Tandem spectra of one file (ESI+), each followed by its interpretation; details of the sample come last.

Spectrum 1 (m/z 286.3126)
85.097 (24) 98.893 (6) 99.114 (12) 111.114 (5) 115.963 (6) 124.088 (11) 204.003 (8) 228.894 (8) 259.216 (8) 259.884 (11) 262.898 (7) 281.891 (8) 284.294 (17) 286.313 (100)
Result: Composition C18H40NO+; not identified further. This scan alone may not settle the call. RT 11.0 min.

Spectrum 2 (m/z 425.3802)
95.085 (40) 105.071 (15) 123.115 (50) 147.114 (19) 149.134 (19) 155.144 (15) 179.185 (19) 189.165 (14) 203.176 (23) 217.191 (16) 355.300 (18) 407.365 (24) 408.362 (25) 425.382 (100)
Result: Ion formula probably C30H49O+. RT 11.0 min.

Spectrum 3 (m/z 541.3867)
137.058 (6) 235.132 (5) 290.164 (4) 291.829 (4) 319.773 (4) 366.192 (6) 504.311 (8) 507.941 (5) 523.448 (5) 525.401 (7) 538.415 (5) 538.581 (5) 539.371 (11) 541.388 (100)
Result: Ion formula probably C34H53O5+. This scan alone may not settle the call. RT 11.0 min.

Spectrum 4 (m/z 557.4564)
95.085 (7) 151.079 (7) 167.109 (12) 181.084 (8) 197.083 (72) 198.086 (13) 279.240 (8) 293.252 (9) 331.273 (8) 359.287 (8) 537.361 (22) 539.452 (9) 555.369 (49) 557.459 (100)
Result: Ion formula probably C36H61O4+. This scan alone may not settle the call. RT 11.0 min.

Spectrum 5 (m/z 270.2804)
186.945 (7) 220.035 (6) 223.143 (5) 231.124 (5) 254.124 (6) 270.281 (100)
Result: Ion formula probably C17H36NO+. This scan alone may not settle the call. RT 11.0 min.

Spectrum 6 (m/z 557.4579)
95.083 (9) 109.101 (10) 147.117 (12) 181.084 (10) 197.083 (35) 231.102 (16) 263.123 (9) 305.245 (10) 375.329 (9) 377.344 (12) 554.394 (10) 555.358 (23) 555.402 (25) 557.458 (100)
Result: Ion formula probably C36H61O4+. This scan alone may not settle the call. RT 11.1 min.

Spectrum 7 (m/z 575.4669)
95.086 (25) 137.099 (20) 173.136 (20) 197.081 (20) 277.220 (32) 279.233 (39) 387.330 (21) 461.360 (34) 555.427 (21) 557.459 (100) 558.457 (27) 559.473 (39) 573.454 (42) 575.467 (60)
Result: Ion formula probably C36H63O5+. This scan alone may not settle the call. RT 11.1 min.

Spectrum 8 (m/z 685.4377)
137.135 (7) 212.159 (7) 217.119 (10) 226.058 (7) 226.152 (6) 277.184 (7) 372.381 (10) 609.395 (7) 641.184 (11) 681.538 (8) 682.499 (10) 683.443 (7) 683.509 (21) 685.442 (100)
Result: Ion formula probably C42H63NaO4P+. This ion alone may not settle the call. RT 11.1 min.

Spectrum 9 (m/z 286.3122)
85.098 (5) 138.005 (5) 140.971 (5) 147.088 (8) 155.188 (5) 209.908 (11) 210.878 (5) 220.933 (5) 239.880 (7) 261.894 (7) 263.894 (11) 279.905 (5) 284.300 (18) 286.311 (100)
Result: Ion formula probably C18H40NO+. This scan alone may not settle the call. RT 11.1 min.

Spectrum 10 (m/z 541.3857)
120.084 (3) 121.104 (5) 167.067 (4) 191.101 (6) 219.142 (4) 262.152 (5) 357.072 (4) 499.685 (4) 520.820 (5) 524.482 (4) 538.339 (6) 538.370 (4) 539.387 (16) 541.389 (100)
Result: Ion formula probably C34H53O5+. This scan alone may not settle the call. RT 11.1 min.

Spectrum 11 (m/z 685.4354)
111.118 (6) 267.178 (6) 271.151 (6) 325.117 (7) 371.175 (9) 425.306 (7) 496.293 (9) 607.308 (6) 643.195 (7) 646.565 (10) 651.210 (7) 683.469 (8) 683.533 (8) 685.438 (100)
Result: Ion formula probably C42H63NaO4P+. This ion alone may not settle the call. RT 11.1 min.

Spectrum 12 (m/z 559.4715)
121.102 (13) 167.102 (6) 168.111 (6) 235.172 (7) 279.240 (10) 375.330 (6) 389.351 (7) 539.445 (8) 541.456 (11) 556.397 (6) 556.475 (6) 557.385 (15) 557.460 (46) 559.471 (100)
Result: Ion formula probably C36H63O4+. This scan alone may not settle the call. RT 11.1 min.

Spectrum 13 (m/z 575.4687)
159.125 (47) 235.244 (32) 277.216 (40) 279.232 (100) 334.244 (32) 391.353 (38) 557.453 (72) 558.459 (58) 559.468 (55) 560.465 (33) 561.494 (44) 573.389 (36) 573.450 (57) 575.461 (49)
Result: Ion formula probably C36H63O5+. This scan alone may not settle the call. RT 11.1 min.

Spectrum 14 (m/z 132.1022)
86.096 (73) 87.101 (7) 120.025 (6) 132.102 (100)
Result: Ion C6H14NO2+, likely [M+H]+ of C6H13NO2; structure open. Likely class: Carboxylic acids and derivatives. This scan alone may not settle the call. Confidence 0.92. RT 11.2 min.
Annotated peaks: 86.096 C5H12N+ (loss of CH2O2); 132.102 precursor
Ranked candidates for C6H13NO2 [M+H]+: 2-(propylamino)propanoic acid, CCCNC(C)C(=O)O 0.09; Leucine, CC(C)CC(N)C(=O)O 0.08; other 0.83

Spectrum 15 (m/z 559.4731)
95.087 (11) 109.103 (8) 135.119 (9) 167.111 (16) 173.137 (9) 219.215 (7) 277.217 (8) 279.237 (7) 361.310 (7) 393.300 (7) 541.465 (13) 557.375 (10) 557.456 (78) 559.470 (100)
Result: Ion formula probably C36H63O4+. RT 11.2 min.

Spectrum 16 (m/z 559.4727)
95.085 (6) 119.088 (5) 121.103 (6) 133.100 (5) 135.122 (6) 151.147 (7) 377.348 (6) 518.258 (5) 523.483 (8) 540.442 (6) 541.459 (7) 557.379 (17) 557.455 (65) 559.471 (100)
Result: Ion formula probably C36H63O4+. This scan alone may not settle the call. RT 11.2 min.

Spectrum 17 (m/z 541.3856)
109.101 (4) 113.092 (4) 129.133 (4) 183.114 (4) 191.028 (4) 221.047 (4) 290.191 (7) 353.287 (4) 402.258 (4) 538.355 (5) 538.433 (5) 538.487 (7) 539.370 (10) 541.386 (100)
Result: Ion formula probably C34H53O5+. This scan alone may not settle the call. RT 11.2 min.

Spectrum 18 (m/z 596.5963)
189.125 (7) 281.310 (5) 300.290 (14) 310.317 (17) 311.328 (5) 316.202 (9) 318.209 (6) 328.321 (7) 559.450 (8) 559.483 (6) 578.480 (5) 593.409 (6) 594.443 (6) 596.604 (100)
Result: Formula: undetermined. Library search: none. RT 11.2 min.

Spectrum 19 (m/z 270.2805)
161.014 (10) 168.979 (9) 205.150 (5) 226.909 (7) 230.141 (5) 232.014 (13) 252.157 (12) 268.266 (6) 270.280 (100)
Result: Ion formula probably C17H36NO+. This scan alone may not settle the call. RT 11.2 min.

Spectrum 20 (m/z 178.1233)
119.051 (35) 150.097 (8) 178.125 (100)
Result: Composition C11H16NO+; not identified further. This scan alone may not settle the call. Confidence 0.96. RT 11.2 min.
Annotated peaks: 119.051 C8H7O+ (loss of C3H9N); 178.125 precursor

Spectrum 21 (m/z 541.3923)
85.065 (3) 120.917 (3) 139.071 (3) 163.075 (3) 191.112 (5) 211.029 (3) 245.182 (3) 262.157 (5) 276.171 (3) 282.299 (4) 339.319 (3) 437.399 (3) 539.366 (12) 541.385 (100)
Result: Formula: undetermined. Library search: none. RT 11.2 min.

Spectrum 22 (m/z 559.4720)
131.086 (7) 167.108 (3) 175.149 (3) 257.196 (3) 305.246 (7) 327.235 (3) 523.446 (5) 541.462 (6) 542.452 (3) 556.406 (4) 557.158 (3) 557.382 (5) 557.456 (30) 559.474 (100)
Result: Ion formula probably C36H63O4+. This scan alone may not settle the call. RT 11.2 min.

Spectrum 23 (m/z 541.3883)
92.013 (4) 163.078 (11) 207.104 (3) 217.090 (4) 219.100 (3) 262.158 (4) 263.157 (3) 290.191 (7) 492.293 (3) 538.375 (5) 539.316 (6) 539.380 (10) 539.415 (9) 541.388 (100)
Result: Ion formula probably C34H53O5+. This scan alone may not settle the call. RT 11.2 min.

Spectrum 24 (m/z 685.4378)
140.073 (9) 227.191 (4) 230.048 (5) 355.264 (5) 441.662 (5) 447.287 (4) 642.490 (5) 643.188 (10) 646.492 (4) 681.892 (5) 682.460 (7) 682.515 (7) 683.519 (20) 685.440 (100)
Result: Ion formula probably C42H63NaO4P+. This ion alone may not settle the call. RT 11.2 min.

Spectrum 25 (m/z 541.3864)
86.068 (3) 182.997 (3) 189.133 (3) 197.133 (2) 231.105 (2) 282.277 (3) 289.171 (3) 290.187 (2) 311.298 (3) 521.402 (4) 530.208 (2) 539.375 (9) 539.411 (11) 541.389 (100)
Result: Ion formula probably C34H53O5+. This scan alone may not settle the call. RT 11.2 min.

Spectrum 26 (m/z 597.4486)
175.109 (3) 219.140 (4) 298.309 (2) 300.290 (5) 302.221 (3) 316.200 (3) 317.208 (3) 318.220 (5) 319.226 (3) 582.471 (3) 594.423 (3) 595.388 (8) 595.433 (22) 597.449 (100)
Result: Ion formula probably C38H61O5+. This scan alone may not settle the call. RT 11.2 min.

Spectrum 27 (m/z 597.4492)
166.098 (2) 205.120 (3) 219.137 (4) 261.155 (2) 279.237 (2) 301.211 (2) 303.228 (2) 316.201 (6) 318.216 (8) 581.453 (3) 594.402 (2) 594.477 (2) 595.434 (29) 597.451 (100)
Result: Ion formula probably C38H61O5+. This scan alone may not settle the call. RT 11.3 min.

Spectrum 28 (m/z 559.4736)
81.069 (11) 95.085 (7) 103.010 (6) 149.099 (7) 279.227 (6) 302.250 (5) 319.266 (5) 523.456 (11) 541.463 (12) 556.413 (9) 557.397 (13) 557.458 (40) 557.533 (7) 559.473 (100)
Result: Ion formula probably C36H63O4+. RT 11.3 min.

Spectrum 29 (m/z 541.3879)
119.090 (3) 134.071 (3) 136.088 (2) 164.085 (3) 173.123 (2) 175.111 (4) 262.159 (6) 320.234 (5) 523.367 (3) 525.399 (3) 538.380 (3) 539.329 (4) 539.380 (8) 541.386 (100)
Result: Ion formula probably C34H53O5+. This scan alone may not settle the call. RT 11.3 min.

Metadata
Species: Mus musculus
MS platform: maXis
This injection: treatment: high-fat diet; health: NASH, obese, no IgM; antibiotics: none; time: 11 months; method: reverse phase C18, ESI positive, maXis Impact HD; material: feces; strain: C57Bl/6; extract: ethanol-water (9:1)
Project: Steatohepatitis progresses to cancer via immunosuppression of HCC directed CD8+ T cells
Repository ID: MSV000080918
